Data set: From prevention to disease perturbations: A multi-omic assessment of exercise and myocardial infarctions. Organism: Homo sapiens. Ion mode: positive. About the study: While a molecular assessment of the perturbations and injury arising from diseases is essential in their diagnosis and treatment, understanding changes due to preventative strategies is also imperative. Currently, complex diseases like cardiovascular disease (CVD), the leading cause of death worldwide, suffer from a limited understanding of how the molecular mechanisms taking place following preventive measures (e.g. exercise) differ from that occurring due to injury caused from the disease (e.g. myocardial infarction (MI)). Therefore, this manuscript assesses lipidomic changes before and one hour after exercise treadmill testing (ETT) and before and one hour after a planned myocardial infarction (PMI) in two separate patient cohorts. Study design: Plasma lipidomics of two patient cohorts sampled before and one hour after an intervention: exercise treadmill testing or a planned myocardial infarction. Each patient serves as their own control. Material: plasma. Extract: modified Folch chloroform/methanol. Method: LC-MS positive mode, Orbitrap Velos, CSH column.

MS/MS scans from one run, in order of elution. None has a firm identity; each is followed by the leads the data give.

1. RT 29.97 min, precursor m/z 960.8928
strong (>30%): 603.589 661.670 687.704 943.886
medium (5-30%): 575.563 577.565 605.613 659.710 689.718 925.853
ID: Best ion formula, uncertain: C61H118NO6+.

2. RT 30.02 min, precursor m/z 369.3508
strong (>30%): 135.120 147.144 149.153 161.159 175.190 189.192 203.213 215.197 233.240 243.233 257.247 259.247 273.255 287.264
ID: Best ion formula, uncertain: C27H45+. A better scan would help confirm this. Some main peaks are unassigned, so the spectrum may be mixed.

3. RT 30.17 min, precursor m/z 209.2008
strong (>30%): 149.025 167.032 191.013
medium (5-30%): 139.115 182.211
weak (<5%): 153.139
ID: Composition C13H25N2+; not identified further. A better scan would help confirm this. Some main peaks are unassigned, so the spectrum may be mixed.
